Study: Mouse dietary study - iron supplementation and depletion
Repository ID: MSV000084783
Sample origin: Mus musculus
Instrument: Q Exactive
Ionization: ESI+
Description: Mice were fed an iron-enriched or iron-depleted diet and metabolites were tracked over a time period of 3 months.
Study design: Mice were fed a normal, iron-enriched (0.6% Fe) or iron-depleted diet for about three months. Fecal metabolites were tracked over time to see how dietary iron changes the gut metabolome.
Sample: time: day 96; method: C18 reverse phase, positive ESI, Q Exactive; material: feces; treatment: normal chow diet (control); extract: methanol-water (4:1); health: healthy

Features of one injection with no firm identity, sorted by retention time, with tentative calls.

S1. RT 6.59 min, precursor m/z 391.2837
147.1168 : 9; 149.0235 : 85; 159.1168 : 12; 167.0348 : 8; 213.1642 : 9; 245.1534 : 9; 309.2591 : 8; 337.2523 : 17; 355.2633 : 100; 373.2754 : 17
Likely 12-Ketolithocholic acid, CC(CCC(=O)O)C1CCC2C3CCC4CC(O)CCC4(C)C3CC(=O)C12C or a close isomer (C24H38O4, [M+H]+). Class: Steroids and steroid derivatives. (p = 0.75).
Ranked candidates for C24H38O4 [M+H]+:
- 12-Ketolithocholic acid, CC(CCC(=O)O)C1CCC2C3CCC4CC(O)CCC4(C)C3CC(=O)C12C: 0.29
- 3beta-Hydroxy-11-oxo-5beta-cholan-24-oic Acid, CC(CCC(=O)O)C1CCC2C3CCC4CC(O)CCC4(C)C3C(=O)CC12C: 0.12
- 3alpha,7beta-Dihydroxy-5beta-chol-22-en-24-oic Acid, CC(C=CC(=O)O)C1CCC2C3C(O)CC4CC(O)CCC4(C)C3CCC12C: 0.06
- 7beta-Hydroxy-12-oxo-5beta-cholan-24-oic Acid, CC(CCC(=O)O)C1CCC2C3C(O)CC4CCCCC4(C)C3CC(=O)C12C: 0.05
- not listed: 0.48
Peaks:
- 373.2754 C24H37O3+ loss of H2O
- 355.2633 C24H35O2+ loss of 2 H2O
- 337.2523 C24H33O+ loss of 3 H2O
- 309.2591 C23H33+ loss of CH6O4
- 245.1534 C16H21O2+
- 213.1642 C16H21+
- 167.0348 C8H7O4+
- 159.1168 C12H15+
- 149.0235 C8H5O3+
- 147.1168 C11H15+

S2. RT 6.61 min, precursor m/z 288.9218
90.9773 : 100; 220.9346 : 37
Reads as inorganic or metal-containing ion. (p = 0.65)

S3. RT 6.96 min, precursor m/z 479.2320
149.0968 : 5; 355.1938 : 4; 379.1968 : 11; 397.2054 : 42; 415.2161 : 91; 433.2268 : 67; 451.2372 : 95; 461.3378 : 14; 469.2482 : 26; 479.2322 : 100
Precursor loses CO to 451.2372, CH2O2 to 433.2268, CH2O2 + H2O to 415.2161. Small ions: 149.0968 C10H13O+. Tentative formulas, best first: C22H39O9S+ 0.18.

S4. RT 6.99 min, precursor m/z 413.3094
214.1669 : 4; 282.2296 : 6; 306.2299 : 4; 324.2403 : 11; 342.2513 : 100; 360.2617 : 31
Tentative composition C23H42NO5+. What was isolated is the M+1 isotope of that ion.

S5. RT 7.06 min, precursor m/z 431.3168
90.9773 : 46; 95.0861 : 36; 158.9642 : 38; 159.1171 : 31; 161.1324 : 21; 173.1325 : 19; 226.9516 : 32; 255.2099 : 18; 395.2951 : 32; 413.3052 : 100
The ion is C27H43O4+. This scan alone may not settle the call. (p = 0.94).
Peaks:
- 413.3052 C27H41O3+ loss of H2O
- 395.2951 C27H39O2+ loss of 2 H2O
- 173.1325 C13H17+
- 161.1324 C12H17+
- 159.1171 C12H15+
- 95.0861 C7H11+

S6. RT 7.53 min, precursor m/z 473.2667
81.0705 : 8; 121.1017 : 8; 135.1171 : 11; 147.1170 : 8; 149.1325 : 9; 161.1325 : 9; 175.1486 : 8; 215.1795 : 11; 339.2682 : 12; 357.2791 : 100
Tentative composition C24H42O7P+. Much of the strong signal is not assigned to this ion.

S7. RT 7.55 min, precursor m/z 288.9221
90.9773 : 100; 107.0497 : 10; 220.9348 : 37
Reads as inorganic or metal-containing ion. (p = 0.65)

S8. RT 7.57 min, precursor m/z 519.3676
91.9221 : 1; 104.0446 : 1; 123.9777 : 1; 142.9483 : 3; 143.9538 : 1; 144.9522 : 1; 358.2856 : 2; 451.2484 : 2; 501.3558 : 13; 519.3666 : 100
Tentative formulas, best first: C29H52NaO6+ 0.16.

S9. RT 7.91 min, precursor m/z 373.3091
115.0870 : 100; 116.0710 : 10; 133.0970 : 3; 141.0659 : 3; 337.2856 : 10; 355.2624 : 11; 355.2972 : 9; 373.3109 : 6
Small ions: 116.0710 C5H10NO2+, 115.0870 C5H11N2O+.

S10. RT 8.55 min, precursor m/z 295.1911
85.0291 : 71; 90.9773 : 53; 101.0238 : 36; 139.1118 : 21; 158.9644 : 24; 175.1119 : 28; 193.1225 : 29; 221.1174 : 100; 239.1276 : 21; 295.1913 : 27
C17H27O4+; most likely C17H26O4 as [M+H]+. No structure assigned. (p = 0.85).
Peaks:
- 295.1913 C17H27O4+ (precursor)
- 239.1276 C13H19O4+ loss of C4H8
- 221.1174 C13H17O3+ loss of C4H10O
- 193.1225 C12H17O2+
- 175.1119 C12H15O+
- 139.1118 C9H15O+
- 101.0238 C4H5O3+
- 85.0291 C4H5O2+

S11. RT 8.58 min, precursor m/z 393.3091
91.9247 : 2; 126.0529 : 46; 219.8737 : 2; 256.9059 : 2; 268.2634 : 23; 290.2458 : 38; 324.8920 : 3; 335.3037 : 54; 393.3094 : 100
Likely Myristamidopropyl betaine, CCCCCCCCCCCCCC(=O)NCCC[N+](C)(C)CC(=O)[O-] or a close isomer (C21H42N2O3, [M+Na]+). (p = 0.74).
Ranked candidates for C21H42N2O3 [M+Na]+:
- Myristamidopropyl betaine, CCCCCCCCCCCCCC(=O)NCCC[N+](C)(C)CC(=O)[O-]: 0.74
- not listed: 0.26
Peaks:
- 393.3094 C21H42N2NaO3+ (precursor)
- 335.3037 C19H40N2NaO+ loss of C2H2O2
- 290.2458 C17H33NNaO+
- 268.2634 C17H34NO+
- 126.0529 C4H9NNaO2+

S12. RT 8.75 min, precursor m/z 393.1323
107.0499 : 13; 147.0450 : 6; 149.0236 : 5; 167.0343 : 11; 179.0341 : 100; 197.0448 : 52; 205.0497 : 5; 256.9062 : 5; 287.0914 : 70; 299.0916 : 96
Tentatively methylphelligrin A, COc1cc2c(c(O)c1Cc1ccccc1O)C(=O)CC(c1ccc(O)cc1)O2 or a related isomer (C23H20O6, [M+H]+). (p = 0.52).
Ranked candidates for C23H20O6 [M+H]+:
- COc1cc(O)c(Cc2ccccc2O)c(O)c1C(=O)C=Cc1ccc(O)cc1: 0.17
- methylphelligrin A, COc1cc2c(c(O)c1Cc1ccccc1O)C(=O)CC(c1ccc(O)cc1)O2: 0.14
- Methylphelligrin B, COc1cc(O)c2c(c1Cc1ccccc1O)OC(c1ccc(O)cc1)CC2=O: 0.11
- COc1cc(O)c(Cc2ccccc2O)c2c1C(=O)CC(c1ccc(O)cc1)O2 (in silico): 0.10
- not listed: 0.48
Peaks:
- 299.0916 C17H15O5+ loss of C6H6O
- 287.0914 C16H15O5+
- 205.0497 C11H9O4+
- 197.0448 C9H9O5+
- 179.0341 C9H7O4+
- 167.0343 C8H7O4+
- 149.0236 C8H5O3+
- 147.0450 C9H7O2+
- 107.0499 C7H7O+

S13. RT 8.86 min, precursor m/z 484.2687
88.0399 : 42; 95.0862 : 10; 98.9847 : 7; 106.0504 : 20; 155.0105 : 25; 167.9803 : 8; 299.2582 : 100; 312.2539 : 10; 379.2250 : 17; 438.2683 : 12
Tentatively the lipid LPS 15:0 (C21H42NO9P, [M+H]+). (p = 0.64).
Peaks:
- 379.2250 C18H36O6P+
- 312.2539 C18H34NO3+
- 299.2582 C18H35O3+
- 155.0105 C3H8O5P+
- 106.0504 C3H8NO3+
- 98.9847 H4O4P+
- 95.0862 C7H11+
- 88.0399 C3H6NO2+

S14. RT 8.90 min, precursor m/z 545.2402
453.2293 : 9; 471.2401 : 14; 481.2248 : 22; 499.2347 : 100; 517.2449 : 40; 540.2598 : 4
Precursor loses CO to 517.2449, CH2O2 to 499.2347, CH2O2 + H2O to 481.2248, C2H2O3 to 471.2401. Tentative formulas, best first: C29H37O10+ 0.50; C30H33N4O6+ 0.17; C24H42NaO10S+ 0.11.

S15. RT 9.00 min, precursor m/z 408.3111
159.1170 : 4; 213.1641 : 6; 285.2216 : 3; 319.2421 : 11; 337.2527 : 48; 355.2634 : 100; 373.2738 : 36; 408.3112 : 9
Likely 7alpha-hydroxy-3-oxo-5beta-cholan-24-oate, CC(CCC(=O)O)C1CCC2C3C(O)CC4CC(=O)CCC4(C)C3CCC12C or a close isomer (C24H38O4, [M+NH4]+). (p = 0.82).
Ranked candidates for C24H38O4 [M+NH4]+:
- 12alpha-hydroxy-3-oxo-5beta-cholan-24-oate, CC(CCC(=O)O)C1CCC2C3CCC4CC(=O)CCC4(C)C3CC(O)C12C: 0.28
- 7alpha-hydroxy-3-oxo-5beta-cholan-24-oate, CC(CCC(=O)O)C1CCC2C3C(O)CC4CC(=O)CCC4(C)C3CCC12C: 0.21
- CC(CCC(=O)O)C1CCC2C3CC(=O)C4CC(O)CCC4(C)C3CCC12C: 0.03
- not listed: 0.48
Peaks:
- 408.3112 C24H42NO4+ (precursor)
- 373.2738 C24H37O3+ loss of H2O + NH3
- 355.2634 C24H35O2+ loss of 2 H2O + NH3
- 337.2527 C24H33O+ loss of H9NO3
- 319.2421 C24H31+ loss of H11NO4
- 213.1641 C16H21+

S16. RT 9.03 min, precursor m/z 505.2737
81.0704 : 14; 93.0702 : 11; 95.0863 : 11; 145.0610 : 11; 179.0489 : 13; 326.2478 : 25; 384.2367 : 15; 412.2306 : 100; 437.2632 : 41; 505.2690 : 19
Tentative formulas, best first: C27H41N2O5S+ 0.61. Assuming C27H41N2O5S+: fragment formulas: 412.2306 C25H34NO2S+, 384.2367 C24H34NOS+, 326.2478 C22H32NO+, 145.0610 C5H9N2O3+, 95.0863 C7H11+, 93.0702 C7H9+, 81.0704 C6H9+.

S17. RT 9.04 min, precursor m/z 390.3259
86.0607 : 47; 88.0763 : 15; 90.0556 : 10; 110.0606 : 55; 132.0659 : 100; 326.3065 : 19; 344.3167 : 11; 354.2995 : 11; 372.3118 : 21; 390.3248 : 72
Small ions: 132.0659 C5H10NO3+, 110.0606 C6H8NO+, 90.0556 C3H8NO2+, 88.0763 C4H10NO+, 86.0607 C4H8NO+.

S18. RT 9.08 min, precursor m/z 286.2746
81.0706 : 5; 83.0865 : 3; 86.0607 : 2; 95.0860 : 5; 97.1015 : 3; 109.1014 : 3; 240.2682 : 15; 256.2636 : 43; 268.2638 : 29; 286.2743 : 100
C17H36NO2+; most likely C17H35NO2 as [M+H]+. No structure assigned. (p = 0.87).
Ranked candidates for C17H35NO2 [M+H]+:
- 3-dehydro-15-methylhexadecasphinganine, CC(C)CCCCCCCCCCCC(=O)C(N)CO: 0.16
- 2-amino-1-hydroxyheptadecan-3-one, CCCCCCCCCCCCCCC(=O)C(N)CO: 0.07
- not listed: 0.77
Peaks:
- 286.2743 C17H36NO2+ (precursor)
- 268.2638 C17H34NO+ loss of H2O
- 256.2636 C16H34NO+ loss of CH2O
- 109.1014 C8H13+
- 97.1015 C7H13+
- 95.0860 C7H11+
- 86.0607 C4H8NO+
- 83.0865 C6H11+
- 81.0706 C6H9+

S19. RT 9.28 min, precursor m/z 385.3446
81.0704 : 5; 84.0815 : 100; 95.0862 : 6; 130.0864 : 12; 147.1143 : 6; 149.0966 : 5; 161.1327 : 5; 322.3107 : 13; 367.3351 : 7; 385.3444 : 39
C22H45N2O3+; most likely C22H44N2O3 as [M+H]+. No structure assigned. Class: Carboxylic acids and derivatives. (p = 0.94).
Ranked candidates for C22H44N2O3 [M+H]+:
- 2-amino-6-(hexadecanoylamino)hexanoic acid, CCCCCCCCCCCCCCCC(=O)NCCCCC(N)C(=O)O: 0.18
- Lys-C16:0, CCCCCCCCCCCCCCCC(=O)NC(CCCCN)C(=O)O: 0.12
- not listed: 0.70
Peaks:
- 385.3444 C22H45N2O3+ (precursor)
- 322.3107 C21H40NO+ loss of CH5NO2
- 161.1327 C12H17+
- 149.0966 C10H13O+
- 130.0864 C6H12NO2+
- 95.0862 C7H11+
- 84.0815 C5H10N+
- 81.0704 C6H9+

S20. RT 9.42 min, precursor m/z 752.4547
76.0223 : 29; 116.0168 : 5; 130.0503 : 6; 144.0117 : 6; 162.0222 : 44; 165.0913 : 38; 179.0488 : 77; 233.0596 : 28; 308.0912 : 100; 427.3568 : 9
C39H66N3O9S+; most likely C39H65N3O9S as [M+H]+. No structure assigned. (p = 0.85).
Peaks:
- 308.0912 C10H18N3O6S+
- 165.0913 C10H13O2+
- 162.0222 C5H8NO3S+
- 144.0117 C5H6NO2S+
- 130.0503 C5H8NO3+
- 116.0168 C4H6NOS+
- 76.0223 C2H6NS+

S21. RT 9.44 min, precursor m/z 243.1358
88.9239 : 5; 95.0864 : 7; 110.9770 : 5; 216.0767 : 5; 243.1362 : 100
Tentative composition C14H20NaO2+. This scan alone may not settle the call.

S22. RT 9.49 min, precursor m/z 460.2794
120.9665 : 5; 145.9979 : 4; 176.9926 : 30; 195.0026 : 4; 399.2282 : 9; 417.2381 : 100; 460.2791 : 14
Tentatively the lipid LPE O-16:1 (C21H44NO6P, [M+Na]+). (p = 0.54).
Peaks:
- 460.2791 C21H44NNaO6P+ (precursor)
- 417.2381 C19H39NaO6P+ loss of C2H5N
- 399.2282 C19H37NaO5P+ loss of C2H7NO
- 195.0026 C3H9NaO6P+
- 176.9926 C3H7NaO5P+
- 145.9979 C2H6NNaO3P+

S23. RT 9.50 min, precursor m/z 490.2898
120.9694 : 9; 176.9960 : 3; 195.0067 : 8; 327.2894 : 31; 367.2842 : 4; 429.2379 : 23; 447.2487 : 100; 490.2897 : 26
Tentatively the lipid LPE 17:0 (C22H46NO7P, [M+Na]+). (p = 0.97).
Peaks:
- 490.2897 C22H46NNaO7P+ (precursor)
- 447.2487 C20H41NaO7P+ loss of C2H5N
- 429.2379 C20H39NaO6P+ loss of C2H7NO
- 327.2894 C20H39O3+
- 120.9694 C2H2O4P+

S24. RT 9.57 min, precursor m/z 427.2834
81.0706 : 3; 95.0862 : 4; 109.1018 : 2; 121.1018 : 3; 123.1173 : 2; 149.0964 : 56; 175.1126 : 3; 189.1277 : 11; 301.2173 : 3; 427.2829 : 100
C25H40NaO4+; most likely C25H40O4 as [M+Na]+. No structure assigned. (p = 0.74).
Peaks:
- 427.2829 C25H40NaO4+ (precursor)
- 301.2173 C20H29O2+
- 189.1277 C13H17O+
- 175.1126 C12H15O+
- 149.0964 C10H13O+
- 121.1018 C9H13+
- 109.1018 C8H13+
- 95.0862 C7H11+
- 81.0706 C6H9+

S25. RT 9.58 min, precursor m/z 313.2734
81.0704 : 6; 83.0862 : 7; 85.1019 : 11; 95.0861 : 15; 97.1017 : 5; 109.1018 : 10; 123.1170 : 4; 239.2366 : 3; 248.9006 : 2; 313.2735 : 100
Probably MG 16:0, C19H38O4, as [M+H-H2O]+. (p = 0.72).
Peaks:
- 313.2735 C19H37O3+ (precursor)
- 123.1170 C9H15+
- 109.1018 C8H13+
- 97.1017 C7H13+
- 95.0861 C7H11+
- 85.1019 C6H13+
- 83.0862 C6H11+
- 81.0704 C6H9+

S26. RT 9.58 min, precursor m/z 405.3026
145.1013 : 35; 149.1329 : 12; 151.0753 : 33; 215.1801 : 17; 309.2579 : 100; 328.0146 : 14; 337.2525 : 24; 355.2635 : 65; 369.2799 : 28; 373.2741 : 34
[M+H]+ of C25H40O4; best candidate, uncertain: methyl (3alpha)-3-hydroxy-12-oxocholan-24-oate, COC(=O)CCC(C)C1CCC2C3CCC4CC(O)CCC4(C)C3CC(=O)C12C. Class: Steroids and steroid derivatives. (p = 0.52).
Ranked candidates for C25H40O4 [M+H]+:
- methyl (3alpha)-3-hydroxy-12-oxocholan-24-oate, COC(=O)CCC(C)C1CCC2C3CCC4CC(O)CCC4(C)C3CC(=O)C12C: 0.52
- COC1CCC2(C)C(CCC3C2CC(=O)C2(C)C(C(C)CCC(=O)O)CCC32)C1: 0.09
- COC(=O)CCC(C)C1CCC2C3CCC4CCCCC4(C)C3C(O)C(=O)C12C: 0.08
- COC(=O)CCC(C)C1CCC2C3C(=O)CC4CC(O)CCC4(C)C3CCC12C: 0.04
- not listed: 0.27
Peaks:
- 373.2741 C24H37O3+ loss of CH4O
- 369.2799 C25H37O2+ loss of 2 H2O
- 355.2635 C24H35O2+ loss of CH6O2
- 337.2525 C24H33O+ loss of CH8O3
- 309.2579 C23H33+ loss of C2H8O4
- 215.1801 C16H23+
- 151.0753 C9H11O2+
- 149.1329 C11H17+
- 145.1013 C11H13+

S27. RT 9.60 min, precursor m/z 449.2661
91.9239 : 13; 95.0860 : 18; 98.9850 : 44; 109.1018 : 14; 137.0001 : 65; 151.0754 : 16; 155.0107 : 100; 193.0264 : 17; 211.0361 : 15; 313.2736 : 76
Small ions: 109.1018 C8H13+, 95.0860 C7H11+. Tentative formulas, best first: C22H42O7P+ 0.48.

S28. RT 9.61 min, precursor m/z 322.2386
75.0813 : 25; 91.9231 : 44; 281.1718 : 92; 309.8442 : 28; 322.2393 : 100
Tentative composition C19H32NO3+. This scan alone may not settle the call.

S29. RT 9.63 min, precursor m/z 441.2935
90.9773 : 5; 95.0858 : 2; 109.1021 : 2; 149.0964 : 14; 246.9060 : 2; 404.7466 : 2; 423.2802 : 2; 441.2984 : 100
Small ions: 149.0964 C10H13O+, 109.1021 C8H13+, 95.0858 C7H11+.

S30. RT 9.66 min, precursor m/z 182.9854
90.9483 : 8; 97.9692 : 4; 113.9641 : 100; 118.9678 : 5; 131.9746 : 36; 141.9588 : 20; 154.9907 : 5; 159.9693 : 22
Reads as inorganic or metal-containing ion. (p = 0.80)

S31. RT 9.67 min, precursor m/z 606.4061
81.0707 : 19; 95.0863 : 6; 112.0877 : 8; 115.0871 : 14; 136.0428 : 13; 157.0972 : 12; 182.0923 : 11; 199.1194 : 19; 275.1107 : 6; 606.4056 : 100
C32H56N5O4S+; most likely C32H55N5O4S as [M+H]+. No structure assigned. (p = 0.87).
Ranked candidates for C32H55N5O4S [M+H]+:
- COC(=O)C(CSCC=C(C)CCC=C(C)CCC=C(C)CCC=C(C)C)NC(=O)C(CCCN=C(N)N)NC(C)=O (in silico): 0.16
- not listed: 0.84
Peaks:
- 606.4056 C32H56N5O4S+ (precursor)
- 275.1107 C16H19O2S+
- 199.1194 C8H15N4O2+
- 182.0923 C8H12N3O2+
- 157.0972 C7H13N2O2+
- 136.0428 C4H10NO2S+
- 115.0871 C5H11N2O+
- 112.0877 C5H10N3+
- 95.0863 C7H11+
- 81.0707 C6H9+

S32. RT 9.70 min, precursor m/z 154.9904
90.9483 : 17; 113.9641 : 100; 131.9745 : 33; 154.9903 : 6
Reads as inorganic or metal-containing ion. (p = 0.80)

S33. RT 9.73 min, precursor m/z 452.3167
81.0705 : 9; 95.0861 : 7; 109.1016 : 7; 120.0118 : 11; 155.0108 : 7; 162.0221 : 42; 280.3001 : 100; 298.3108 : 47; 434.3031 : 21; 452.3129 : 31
Small ions: 109.1016 C8H13+, 95.0861 C7H11+, 81.0705 C6H9+.

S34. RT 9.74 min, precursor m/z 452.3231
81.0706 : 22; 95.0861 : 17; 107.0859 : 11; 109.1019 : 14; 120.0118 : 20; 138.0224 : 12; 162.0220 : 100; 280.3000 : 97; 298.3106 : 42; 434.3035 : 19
Small ions: 109.1019 C8H13+, 107.0859 C8H11+, 95.0861 C7H11+, 81.0706 C6H9+.
